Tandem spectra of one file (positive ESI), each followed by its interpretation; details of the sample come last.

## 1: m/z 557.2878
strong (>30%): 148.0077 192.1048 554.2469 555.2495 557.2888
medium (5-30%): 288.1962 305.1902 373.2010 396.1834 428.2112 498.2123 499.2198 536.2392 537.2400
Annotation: Best ion formula, uncertain: C25H46N2NaO8S+. Another ion of the same compound would help confirm this. RT 4.7 min.

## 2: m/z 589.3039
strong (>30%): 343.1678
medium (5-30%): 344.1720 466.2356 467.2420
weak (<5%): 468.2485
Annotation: Tentatively C=CC1=C(C)C(CC2=NC(=Cc3[nH]c(CC4NC(=O)C(C)=C4CC)c(C)c3CCC(=O)O)C(CCC(=O)O)=C2C)NC1=O (C33H40N4O6, [M+H]+). (p = 0.58). RT 4.4 min.
Assigned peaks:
- 466.2356 C26H32N3O5+
- 467.2420 C30H31N2O3+
Possible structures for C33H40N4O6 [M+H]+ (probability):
- C=CC1=C(C)C(CC2=NC(=Cc3[nH]c(CC4NC(=O)C(C)=C4CC)c(C)c3CCC(=O)O)C(CCC(=O)O)=C2C)NC1=O: 58%
- not listed: 42%

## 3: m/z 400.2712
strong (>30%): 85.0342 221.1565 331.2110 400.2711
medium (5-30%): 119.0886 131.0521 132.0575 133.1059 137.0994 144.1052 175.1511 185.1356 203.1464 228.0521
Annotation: The ion is C21H38NO6+. RT 4.7 min.

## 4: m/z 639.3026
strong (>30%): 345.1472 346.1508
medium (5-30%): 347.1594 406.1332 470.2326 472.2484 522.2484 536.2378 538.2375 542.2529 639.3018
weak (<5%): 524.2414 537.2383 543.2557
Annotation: C33H43N4O9+; most likely C33H42N4O9 as [M+H]+. No structure assigned. A better scan would help confirm this. (p = 0.71). RT 4.4 min.
Assigned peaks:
- 406.1332 C23H20NO6+
- 524.2414 C28H34N3O7+
- 536.2378 C30H34NO8+
- 538.2375 C32H32N3O5+
- 542.2529 C28H36N3O8+ (loss of C5H7NO)

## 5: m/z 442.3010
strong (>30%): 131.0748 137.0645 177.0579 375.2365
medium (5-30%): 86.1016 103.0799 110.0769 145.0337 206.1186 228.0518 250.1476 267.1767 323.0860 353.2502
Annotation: No formula scored well. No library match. RT 4.6 min.

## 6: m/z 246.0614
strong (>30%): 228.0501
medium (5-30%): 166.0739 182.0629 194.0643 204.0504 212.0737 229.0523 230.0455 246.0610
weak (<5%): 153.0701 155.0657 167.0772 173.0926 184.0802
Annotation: C13H12NO2S+; most likely C13H11NO2S as [M+H]+. No structure assigned. A better scan would help confirm this. (p = 0.76). RT 4.4 min.
Assigned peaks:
- 182.0629 C12H8NO+ (loss of CH4OS)
- 204.0504 C11H10NOS+ (loss of C2H2O)
- 212.0737 C13H10NO2+ (loss of H2S)
- 228.0501 C13H10NOS+ (loss of H2O)
- 246.0610 precursor

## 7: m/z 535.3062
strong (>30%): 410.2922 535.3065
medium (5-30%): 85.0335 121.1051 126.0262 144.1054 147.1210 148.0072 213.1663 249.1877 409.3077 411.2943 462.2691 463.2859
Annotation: Best ion formula, uncertain: C25H47N2O8S+. (p = 0.64). RT 4.7 min.
Assigned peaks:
- 147.1210 C8H19S+
- 148.0072 C4H6NO3S+
- 213.1663 C16H21+
- 249.1877 C16H25O2+
- 409.3077 C23H41N2O4+
- 410.2922 C23H40NO5+
Possible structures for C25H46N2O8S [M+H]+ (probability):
- C[N+](C)(C)CC(CC(=O)[O-])OC(=O)CCCCCCCC=CCCCCCC(=O)NCCS(=O)(=O)O (in silico): 22%
- not listed: 78%

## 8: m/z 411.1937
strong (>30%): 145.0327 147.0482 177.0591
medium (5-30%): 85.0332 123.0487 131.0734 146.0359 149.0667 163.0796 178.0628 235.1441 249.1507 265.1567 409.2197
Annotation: The ion is C23H27N2O5+. A better scan would help confirm this. RT 4.3 min.

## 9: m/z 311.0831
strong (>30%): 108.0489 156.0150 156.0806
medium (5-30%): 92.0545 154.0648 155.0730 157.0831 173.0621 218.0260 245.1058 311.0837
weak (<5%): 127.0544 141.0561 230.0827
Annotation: Likely Sulfadimethoxine, COc1cc(NS(=O)(=O)c2ccc(N)cc2)nc(OC)n1 (C12H14N4O4S, [M+H]+). (p = 0.79). RT 4.1 min.
Assigned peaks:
- 92.0545 C3H10NS+
- 108.0489 C3H10NOS+
- 127.0544 C10H7+
- 155.0730 C8H11O3+
- 156.0806 C11H10N+
- 218.0260 C6H8N3O4S+ from *S(=O)(=O)Nc1cc(OC)nc(OC)n1
- 245.1058 C12H13N4O2+ (loss of H2O2S)
- 311.0837 precursor
Possible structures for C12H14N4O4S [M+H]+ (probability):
- Sulfadimethoxine, COc1cc(NS(=O)(=O)c2ccc(N)cc2)nc(OC)n1: 79%
- sulphamoprine, COc1cc(OC)nc(NS(=O)(=O)c2ccc(N)cc2)n1: 9%
- Sulfadoxine, COc1ncnc(NS(=O)(=O)c2ccc(N)cc2)c1OC: 5%
- not listed: 7%

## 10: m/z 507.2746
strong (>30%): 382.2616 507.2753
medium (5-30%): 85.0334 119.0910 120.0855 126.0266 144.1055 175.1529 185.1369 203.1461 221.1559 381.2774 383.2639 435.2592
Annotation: Best ion formula, uncertain: C23H43N2O8S+. (p = 0.51). RT 4.2 min.
Assigned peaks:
- 119.0910 C6H15S+
- 120.0855 C5H14NS+
- 185.1369 C11H21S+
- 203.1461 C14H19O+
- 221.1559 C14H21O2+
- 381.2774 C21H37N2O4+
- 382.2616 C21H36NO5+
- 435.2592 C20H39N2O6S+ (loss of C3H4O2)
- 507.2753 precursor

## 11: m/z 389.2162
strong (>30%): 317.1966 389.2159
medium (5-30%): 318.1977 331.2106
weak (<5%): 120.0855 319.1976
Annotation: Tentatively CCCCOCCOCCOCCOCCOCCOCCC(=O)O (C17H34O8, [M+Na]+). A better scan would help confirm this. (p = 0.64). RT 4.2 min.
Assigned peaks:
- 331.2106 C15H32NaO6+ (loss of C2H2O2)
- 389.2159 precursor
Possible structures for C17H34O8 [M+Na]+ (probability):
- CCCCOCCOCCOCCOCCOCCOCCC(=O)O: 64%
- not listed: 36%

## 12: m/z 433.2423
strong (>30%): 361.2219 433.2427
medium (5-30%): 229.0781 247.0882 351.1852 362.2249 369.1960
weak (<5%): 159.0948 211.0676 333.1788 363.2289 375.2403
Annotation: Best ion formula, uncertain: C19H38NaO9+. (p = 0.86). RT 4.3 min.
Possible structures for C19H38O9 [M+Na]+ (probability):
- CCCCOCCOCCOCCOCCOCCOCCOCCC(=O)O: 22%
- not listed: 78%

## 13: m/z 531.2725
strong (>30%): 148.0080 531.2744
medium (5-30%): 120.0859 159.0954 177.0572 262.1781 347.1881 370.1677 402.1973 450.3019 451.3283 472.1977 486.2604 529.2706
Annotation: C23H44N2NaO8S+; most likely C23H44N2O8S as [M+Na]+. No structure assigned. (p = 0.82). RT 4.4 min.
Assigned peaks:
- 120.0859 C5H14NS+
- 148.0080 C4H6NO3S+
- 159.0954 C7H15N2S+
- 177.0572 C10H9O3+
- 370.1677 C16H29NNaO5S+
- 472.1977 C20H35NNaO8S+ (loss of C3H9N)
Possible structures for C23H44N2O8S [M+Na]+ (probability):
- C[N+](C)(C)CC(CC(=O)[O-])OC(=O)CCCCCCCCCCCCC(=O)NCCS(=O)(=O)O (in silico): 20%
- not listed: 80%

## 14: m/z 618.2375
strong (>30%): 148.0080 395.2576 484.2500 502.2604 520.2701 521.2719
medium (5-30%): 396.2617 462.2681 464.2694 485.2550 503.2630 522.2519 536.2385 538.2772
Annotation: Tentatively 3-Sulfocholyltaurine, CC(CCC(=O)NCCS(=O)(=O)O)C1CCC2C3C(O)CC4CC(OS(=O)(=O)O)CCC4(C)C3CC(O)C12C or a related isomer (C26H45NO10S2, [M+Na]+). Class: Steroids and steroid derivatives. (p = 0.51). RT 4.2 min.
Assigned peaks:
- 148.0080 C4H6NO3S+
- 522.2519 C25H41NNaO7S+ (loss of CH4O3S)
- 538.2772 C24H44NO10S+ (loss of C2HNaS)
Possible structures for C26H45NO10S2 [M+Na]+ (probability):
- 3-Sulfocholyltaurine, CC(CCC(=O)NCCS(=O)(=O)O)C1CCC2C3C(O)CC4CC(OS(=O)(=O)O)CCC4(C)C3CC(O)C12C: 13%
- CC(CCC(=O)NCCS(=O)(=O)O)C1CCC2C3C(OS(=O)(=O)O)CC4CC(O)CCC4(C)C3CC(O)C12C: 9%
- CC(CCC(=O)NCCS(=O)(=O)O)C1CCC2C3C(OS(=O)(=O)O)C(O)C4CC(O)CCC4(C)C3CCC12C: 7%
- not listed: 71%

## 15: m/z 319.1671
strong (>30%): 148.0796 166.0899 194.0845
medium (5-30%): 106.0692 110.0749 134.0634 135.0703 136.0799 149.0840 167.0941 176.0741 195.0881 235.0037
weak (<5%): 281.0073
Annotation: The ion is C17H23N2O4+. A better scan would help confirm this. Some main peaks are unassigned, so the spectrum may be mixed. RT 4.1 min.

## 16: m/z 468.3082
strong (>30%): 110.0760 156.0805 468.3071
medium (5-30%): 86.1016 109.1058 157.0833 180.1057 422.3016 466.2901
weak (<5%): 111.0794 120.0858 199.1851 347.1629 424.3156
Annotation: C24H42N3O6+; most likely C24H41N3O6 as [M+H]+. No structure assigned. A better scan would help confirm this. (p = 0.73). RT 4.3 min.
Assigned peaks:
- 422.3016 C23H40N3O4+ (loss of CH2O2)
- 468.3071 precursor

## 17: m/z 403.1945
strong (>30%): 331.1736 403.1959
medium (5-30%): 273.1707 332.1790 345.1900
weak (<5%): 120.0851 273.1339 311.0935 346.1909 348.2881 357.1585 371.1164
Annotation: C17H32NaO9+; most likely C17H32O9 as [M+Na]+. No structure assigned. (p = 0.81). RT 4.3 min.
Assigned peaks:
- 331.1736 C14H28NaO7+ (loss of C3H4O2)
- 345.1900 C15H30NaO7+ (loss of C2H2O2)
- 403.1959 precursor
Possible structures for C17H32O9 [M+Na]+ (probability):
- C=CCOCCOCCOCCOCCOCCOCCOCC(=O)O: 21%
- C=COCCOCCOCCOCCOCCOCCOCCC(=O)O: 13%
- C=CC(=O)OCCOCCOCCOCCOCCOCCOCCO: 4%
- not listed: 62%

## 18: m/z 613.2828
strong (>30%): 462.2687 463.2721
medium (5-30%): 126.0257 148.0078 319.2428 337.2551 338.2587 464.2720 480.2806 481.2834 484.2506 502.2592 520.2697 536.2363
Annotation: Tentatively 3-Sulfocholyltaurine, CC(CCC(=O)NCCS(=O)(=O)O)C1CCC2C3C(O)CC4CC(OS(=O)(=O)O)CCC4(C)C3CC(O)C12C or a related isomer (C26H45NO10S2, [M+NH4]+). A better scan would help confirm this. (p = 0.51). RT 4.3 min.
Assigned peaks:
- 148.0078 C4H6NO3S+
- 502.2592 C21H44NO8S2+
- 520.2697 C21H46NO9S2+ (loss of C5H3NO)
- 536.2363 C24H42NO8S2+ (loss of C2H7NO2)
Possible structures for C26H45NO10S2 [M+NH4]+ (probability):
- 3-Sulfocholyltaurine, CC(CCC(=O)NCCS(=O)(=O)O)C1CCC2C3C(O)CC4CC(OS(=O)(=O)O)CCC4(C)C3CC(O)C12C: 22%
- CC(CCC(=O)NCCS(=O)(=O)O)C1CCC2C3C(OS(=O)(=O)O)CC4CC(O)CCC4(C)C3CC(O)C12C: 11%
- not listed: 67%

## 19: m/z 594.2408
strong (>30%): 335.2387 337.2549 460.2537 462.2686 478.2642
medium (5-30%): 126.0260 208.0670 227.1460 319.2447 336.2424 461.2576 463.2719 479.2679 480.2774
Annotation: Best ion formula, uncertain: C26H44NO10S2+. (p = 0.64). RT 4.1 min.
Assigned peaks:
- 208.0670 C7H14NO4S+
- 227.1460 C16H19O+
- 319.2447 C24H31+
- 335.2387 C24H31O+
- 337.2549 C24H33O+
Possible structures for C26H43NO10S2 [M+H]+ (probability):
- CC(CCC(=O)NCCS(=O)(=O)O)C1CCC2C3C(O)C=C4CC(OS(=O)(=O)O)CCC4(C)C3CC(O)C12C: 30%
- not listed: 70%

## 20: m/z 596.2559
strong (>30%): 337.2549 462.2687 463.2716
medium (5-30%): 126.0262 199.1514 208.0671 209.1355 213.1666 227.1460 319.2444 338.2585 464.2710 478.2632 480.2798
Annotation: Tentatively 3-Sulfocholyltaurine, CC(CCC(=O)NCCS(=O)(=O)O)C1CCC2C3C(O)CC4CC(OS(=O)(=O)O)CCC4(C)C3CC(O)C12C or a related isomer (C26H45NO10S2, [M+H]+). (p = 0.53). RT 4.2 min.
Assigned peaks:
- 208.0671 C7H14NO4S+
- 209.1355 C16H17+
- 213.1666 C16H21+
- 227.1460 C16H19O+
- 319.2444 C24H31+
- 337.2549 C24H33O+
Possible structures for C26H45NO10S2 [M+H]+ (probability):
- 3-Sulfocholyltaurine, CC(CCC(=O)NCCS(=O)(=O)O)C1CCC2C3C(O)CC4CC(OS(=O)(=O)O)CCC4(C)C3CC(O)C12C: 40%
- CC(CCC(=O)NCCS(=O)(=O)O)C1CCC2C3C(OS(=O)(=O)O)CC4CC(O)CCC4(C)C3CC(O)C12C: 13%
- CC(CCC(=O)NCCS(=O)(=O)O)C1CCC2C3C(OS(=O)(=O)O)C(O)C4CC(O)CCC4(C)C3CCC12C: 6%
- not listed: 41%

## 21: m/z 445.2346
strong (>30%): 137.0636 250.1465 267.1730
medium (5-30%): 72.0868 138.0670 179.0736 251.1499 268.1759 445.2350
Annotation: Tentatively JBIR-94, COc1cc(CCC(=O)NCCCCNC(=O)CCc2ccc(O)c(OC)c2)ccc1O (C24H32N2O6, [M+H]+). (p = 0.67). RT 4.0 min.
Assigned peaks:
- 179.0736 C10H11O3+
- 250.1465 C14H20NO3+
- 267.1730 C14H23N2O3+
- 445.2350 precursor
Possible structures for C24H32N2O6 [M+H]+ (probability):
- JBIR-94, COc1cc(CCC(=O)NCCCCNC(=O)CCc2ccc(O)c(OC)c2)ccc1O: 67%
- not listed: 33%

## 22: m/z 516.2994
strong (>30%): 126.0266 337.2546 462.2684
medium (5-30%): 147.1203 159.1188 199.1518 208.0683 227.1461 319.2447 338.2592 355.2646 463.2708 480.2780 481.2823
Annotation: The ion is C26H46NO7S+. Class: Steroids and steroid derivatives. (p = 1.00). RT 4.3 min.
Assigned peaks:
- 147.1203 C8H19S+
- 159.1188 C12H15+
- 227.1461 C16H19O+
- 319.2447 C24H31+
- 337.2546 C24H33O+
- 355.2646 C24H35O2+
- 480.2780 C26H42NO5S+ (loss of 2 H2O)

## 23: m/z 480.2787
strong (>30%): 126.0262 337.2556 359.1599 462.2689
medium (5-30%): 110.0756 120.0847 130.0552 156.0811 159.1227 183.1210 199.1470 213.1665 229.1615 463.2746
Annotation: Best ion formula, uncertain: C26H42NO5S+. Some main peaks are unassigned, so the spectrum may be mixed. RT 4.3 min.

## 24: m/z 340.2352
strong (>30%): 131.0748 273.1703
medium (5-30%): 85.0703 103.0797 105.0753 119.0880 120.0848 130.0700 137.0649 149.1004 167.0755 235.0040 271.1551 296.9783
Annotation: Best ion formula, uncertain: C15H34NO7+. Another ion of the same compound would help confirm this. (p = 0.86). RT 4.1 min.
Assigned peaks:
- 119.0880 C9H11+
- 273.1703 C14H25O5+ (loss of CH9NO2)

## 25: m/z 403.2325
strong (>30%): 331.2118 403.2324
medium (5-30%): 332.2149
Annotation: C18H36NaO8+; most likely C18H36O8 as [M+Na]+. No structure assigned. (p = 0.85). RT 4.5 min.
Possible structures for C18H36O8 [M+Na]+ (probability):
- CC(O)COC(C)COC(C)COC(C)COC(C)COCCC(=O)O: 30%
- CCC(C)COCCOCCOCCOCCOCCOCCC(=O)O: 12%
- CC(O)COC(C)COC(C)COC(C)COC(C)COC(C)C(=O)O (in silico): 3%
- not listed: 55%

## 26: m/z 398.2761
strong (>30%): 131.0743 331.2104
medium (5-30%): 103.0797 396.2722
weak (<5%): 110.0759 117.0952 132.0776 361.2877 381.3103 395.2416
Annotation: Best ion formula, uncertain: C18H40NO8+. Another ion of the same compound would help confirm this. RT 4.5 min.

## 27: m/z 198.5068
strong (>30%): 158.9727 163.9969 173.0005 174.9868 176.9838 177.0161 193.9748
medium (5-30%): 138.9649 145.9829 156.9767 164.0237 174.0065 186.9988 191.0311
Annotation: Reads as inorganic or metal-containing ion. A better scan would help confirm this. (p = 0.78). RT 4.0 min.

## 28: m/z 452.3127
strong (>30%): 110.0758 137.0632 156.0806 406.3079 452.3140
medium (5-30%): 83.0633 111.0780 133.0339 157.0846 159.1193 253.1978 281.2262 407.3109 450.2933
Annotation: The ion is C24H42N3O5+. A better scan would help confirm this. RT 4.5 min.

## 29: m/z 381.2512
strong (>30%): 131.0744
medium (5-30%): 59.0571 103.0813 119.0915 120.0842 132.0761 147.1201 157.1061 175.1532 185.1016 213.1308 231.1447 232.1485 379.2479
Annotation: Best ion formula, uncertain: C18H37O8+. Another ion of the same compound would help confirm this. Some main peaks are unassigned, so the spectrum may be mixed. RT 4.5 min.

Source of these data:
Sample origin: Mus musculus
Mass spectrometer: impact
This injection: material: feces; extract: 50% methanol; health: healthy; infection phase: post; treatment: uninfected control; time: day 49 post-infection; latitude and longitude as deposited: 32.84 N, 117.26 W; method: LC-MS C18 positive ESI, maXis Impact
Repository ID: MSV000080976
